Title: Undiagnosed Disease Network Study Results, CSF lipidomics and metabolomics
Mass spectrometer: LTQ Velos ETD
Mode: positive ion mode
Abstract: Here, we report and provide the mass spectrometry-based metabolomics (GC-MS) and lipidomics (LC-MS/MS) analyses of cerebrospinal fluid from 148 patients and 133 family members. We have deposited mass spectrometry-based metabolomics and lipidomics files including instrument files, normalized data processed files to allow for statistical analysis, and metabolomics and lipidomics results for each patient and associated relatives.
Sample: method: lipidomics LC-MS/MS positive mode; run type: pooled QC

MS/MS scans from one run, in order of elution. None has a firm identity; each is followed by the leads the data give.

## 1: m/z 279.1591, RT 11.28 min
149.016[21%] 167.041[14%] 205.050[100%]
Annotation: Ion formula C16H23O4+; adduct and structure open. A better scan would help confirm this. Much of the strong signal is not assigned to this ion.

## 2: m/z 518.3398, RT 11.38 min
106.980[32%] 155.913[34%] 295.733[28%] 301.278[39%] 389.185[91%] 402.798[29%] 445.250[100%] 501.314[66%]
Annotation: Ion formula probably C30H49NO4P+. Another ion of the same compound would help confirm this.

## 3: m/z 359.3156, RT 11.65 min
94.931[20%] 95.086[58%][C7H11+] 109.102[37%][C8H13+] 118.902[23%] 123.117[36%][C9H15+] 125.859[25%] 194.940[28%] 318.093[26%]
341.304[100%][C21H41O3+ loss of H2O]
Annotation: A weak lead: MG 18:0, C21H42O4, [M+H]+. Confidence 0.53.

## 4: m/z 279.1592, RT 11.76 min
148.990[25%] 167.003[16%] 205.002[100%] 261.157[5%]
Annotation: Ion formula probably C16H23O4+. Much of the strong signal is not assigned to this ion.

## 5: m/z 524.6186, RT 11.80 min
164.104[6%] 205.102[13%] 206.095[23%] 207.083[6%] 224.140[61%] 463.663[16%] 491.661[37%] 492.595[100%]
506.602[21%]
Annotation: Reads as inorganic or metal-containing ion. A better scan would help confirm this. Confidence 0.78.

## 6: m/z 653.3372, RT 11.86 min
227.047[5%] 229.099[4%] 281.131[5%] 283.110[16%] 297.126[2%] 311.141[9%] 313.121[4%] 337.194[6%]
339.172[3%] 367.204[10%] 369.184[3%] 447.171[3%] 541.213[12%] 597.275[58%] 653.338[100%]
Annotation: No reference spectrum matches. Candidate ion formulas, none certain: C34H55O8P2+ 0.19. Precursor loses C4H8 to 597.275.

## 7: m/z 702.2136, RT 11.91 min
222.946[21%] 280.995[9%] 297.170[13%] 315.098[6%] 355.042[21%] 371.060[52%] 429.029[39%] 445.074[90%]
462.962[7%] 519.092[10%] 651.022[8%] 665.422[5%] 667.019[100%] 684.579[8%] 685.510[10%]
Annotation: Reads as siloxane background ion. A better scan would help confirm this. Confidence 0.93.

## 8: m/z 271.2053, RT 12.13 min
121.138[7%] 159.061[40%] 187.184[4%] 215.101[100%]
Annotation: Ion formula C19H27O+; adduct and structure open. A better scan would help confirm this. Much of the strong signal is not assigned to this ion.

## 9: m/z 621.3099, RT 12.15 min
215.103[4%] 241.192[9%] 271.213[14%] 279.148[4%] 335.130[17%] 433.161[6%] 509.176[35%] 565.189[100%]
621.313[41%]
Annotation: Ion formula C33H51O7P2+; adduct and structure open. A better scan would help confirm this. Much of the strong signal is not assigned to this ion.

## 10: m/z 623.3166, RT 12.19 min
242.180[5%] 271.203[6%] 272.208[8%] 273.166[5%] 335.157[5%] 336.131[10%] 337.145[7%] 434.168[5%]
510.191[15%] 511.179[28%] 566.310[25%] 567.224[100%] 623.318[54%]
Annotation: Ion formula probably C33H51O7P2+. What was isolated is the M+2 isotope of that ion.

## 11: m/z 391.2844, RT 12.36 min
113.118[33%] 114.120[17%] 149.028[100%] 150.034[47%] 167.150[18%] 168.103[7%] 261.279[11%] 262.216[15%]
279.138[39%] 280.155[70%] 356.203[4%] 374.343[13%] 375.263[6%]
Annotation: Ion formula probably C24H39O4+. Much of the strong signal is not assigned to this ion.

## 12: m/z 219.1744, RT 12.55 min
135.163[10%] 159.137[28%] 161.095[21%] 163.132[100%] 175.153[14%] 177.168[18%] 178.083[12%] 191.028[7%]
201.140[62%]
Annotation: Ion formula C15H23O+; adduct and structure open. A better scan would help confirm this. Much of the strong signal is not assigned to this ion.

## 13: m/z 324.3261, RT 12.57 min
95.085[9%][C7H11+] 97.101[13%][C7H13+] 100.076[6%][C5H10NO+] 109.101[7%][C8H13+] 111.080[5%][C7H11O+] 111.117[9%][C8H15+] 114.091[9%][C6H12NO+] 121.101[6%][C9H13+]
123.117[5%][C9H15+] 128.107[8%][C7H14NO+ loss of C14H28] 135.117[11%][C10H15+ loss of C11H27NO] 139.112[4%][C9H15O+ loss of C12H27N] 142.123[6%][C8H16NO+ loss of C13H26] 149.133[9%][C11H17+ loss of C10H25NO] 156.138[5%][C9H18NO+ loss of C12H24] 163.148[6%][C12H19+ loss of C9H23NO]
170.154[4%][C10H20NO+ loss of C11H22] 177.164[4%][C13H21+ loss of C8H21NO] 184.170[4%][C11H22NO+ loss of C10H20] 289.289[30%][C21H37+ loss of H2O + NH3] 307.300[29%][C21H39O+ loss of NH3] 324.326[100%][C21H42NO+ precursor]
Annotation: Ion C21H42NO+, likely [M+H]+ of C21H41NO; structure open. Confidence 0.94.

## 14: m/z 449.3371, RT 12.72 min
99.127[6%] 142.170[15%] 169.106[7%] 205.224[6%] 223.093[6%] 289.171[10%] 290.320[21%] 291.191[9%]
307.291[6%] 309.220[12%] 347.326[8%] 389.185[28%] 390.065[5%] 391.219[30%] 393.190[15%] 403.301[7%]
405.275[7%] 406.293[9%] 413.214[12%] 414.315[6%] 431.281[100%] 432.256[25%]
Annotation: Ion formula probably C26H45N2O4+. A better scan would help confirm this. Much of the strong signal is not assigned to this ion.

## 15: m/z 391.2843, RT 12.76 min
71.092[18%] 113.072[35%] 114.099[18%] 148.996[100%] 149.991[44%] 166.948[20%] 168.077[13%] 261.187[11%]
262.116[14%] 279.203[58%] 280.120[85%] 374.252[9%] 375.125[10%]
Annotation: Ion formula probably C24H39O4+. A better scan would help confirm this. Much of the strong signal is not assigned to this ion.

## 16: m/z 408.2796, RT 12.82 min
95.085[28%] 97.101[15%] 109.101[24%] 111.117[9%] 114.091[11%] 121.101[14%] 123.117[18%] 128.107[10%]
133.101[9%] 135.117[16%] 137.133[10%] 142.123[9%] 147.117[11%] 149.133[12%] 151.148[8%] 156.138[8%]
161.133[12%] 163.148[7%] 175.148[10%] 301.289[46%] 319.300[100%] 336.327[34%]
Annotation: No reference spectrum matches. No confident formula. Small ions: 163.148 C12H19+, 161.133 C12H17+, 156.138 C9H18NO+, 151.148 C11H19+, 149.133 C11H17+, 147.117 C11H15+, 142.123 C8H16NO+, 137.133 C10H17+, 135.117 C10H15+, 133.101 C10H13+, 128.107 C7H14NO+, 123.117 C9H15+, 121.101 C9H13+, 114.091 C6H12NO+, 111.117 C8H15+, 109.101 C8H13+, 97.101 C7H13+, 95.085 C7H11+.

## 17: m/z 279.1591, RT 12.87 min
149.023[100%][C8H5O3+ loss of C8H18O]
Annotation: Ion C16H23O4+, likely [M+H]+ of C16H22O4; structure open. Class: Benzene and substituted derivatives. Confidence 0.78.
Possible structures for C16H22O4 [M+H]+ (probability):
Dibutyl phthalate, CCCCOC(=O)c1ccccc1C(=O)OCCCC: 0.30
Diisobutyl phthalate, CC(C)COC(=O)c1ccccc1C(=O)OCC(C)C: 0.06
Octyl hydrogen phthalate, CCCCCCCCOC(=O)c1ccccc1C(=O)O: 0.05
not listed: 0.59

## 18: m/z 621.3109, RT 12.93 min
117.010[7%] 271.206[1%][C19H27O+] 279.115[1%][C15H20O3P+] 321.029[1%][C11H15O7P2+] 335.177[1%][C19H28O3P+] 363.172[2%][C20H28O4P+] 377.092[4%][C15H23O7P2+] 433.154[1%][C19H31O7P2+ loss of C14H20]
453.123[2%][C21H27O7P2+ loss of C12H24] 479.176[2%][C24H33O6P2+ loss of C9H18O] 509.185[11%][C25H35O7P2+ loss of C8H16] 535.238[6%][C28H41O6P2+ loss of C5H10O] 565.248[18%][C29H43O7P2+ loss of C4H8] 591.300[4%][C32H49O6P2+ loss of CH2O] 621.311[100%][C33H51O7P2+ precursor]
Annotation: Ion formula probably C33H51O7P2+. A better scan would help confirm this. Confidence 0.67.
Possible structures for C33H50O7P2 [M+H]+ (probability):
CC(C)(C)c1ccc(OP2OCC3(CO2)COP(=O)(Oc2ccc(C(C)(C)C)cc2C(C)(C)C)OC3)c(C(C)(C)C)c1: 0.22
not listed: 0.78

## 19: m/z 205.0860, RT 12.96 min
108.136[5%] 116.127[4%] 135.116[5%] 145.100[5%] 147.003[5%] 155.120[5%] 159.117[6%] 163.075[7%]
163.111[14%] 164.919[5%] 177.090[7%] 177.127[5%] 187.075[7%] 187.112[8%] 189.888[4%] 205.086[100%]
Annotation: Ion formula probably C12H13O3+. A better scan would help confirm this.

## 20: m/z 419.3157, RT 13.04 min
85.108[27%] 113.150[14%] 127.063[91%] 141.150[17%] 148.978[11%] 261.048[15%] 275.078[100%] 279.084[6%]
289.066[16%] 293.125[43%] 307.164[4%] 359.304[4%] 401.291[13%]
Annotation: Ion formula C26H43O4+; adduct and structure open. A better scan would help confirm this. Much of the strong signal is not assigned to this ion.

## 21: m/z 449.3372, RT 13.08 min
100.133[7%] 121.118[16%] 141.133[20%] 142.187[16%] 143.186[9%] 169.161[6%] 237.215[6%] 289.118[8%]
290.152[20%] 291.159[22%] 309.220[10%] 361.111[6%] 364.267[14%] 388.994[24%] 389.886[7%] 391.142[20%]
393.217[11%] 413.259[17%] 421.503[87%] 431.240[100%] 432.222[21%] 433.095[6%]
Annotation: Ion formula probably C26H45N2O4+. A better scan would help confirm this. Much of the strong signal is not assigned to this ion.

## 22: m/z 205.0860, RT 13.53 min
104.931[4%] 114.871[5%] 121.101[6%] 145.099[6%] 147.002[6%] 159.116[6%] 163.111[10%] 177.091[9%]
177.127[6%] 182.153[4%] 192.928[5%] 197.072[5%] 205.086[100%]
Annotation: Ion formula probably C12H13O3+. A better scan would help confirm this.
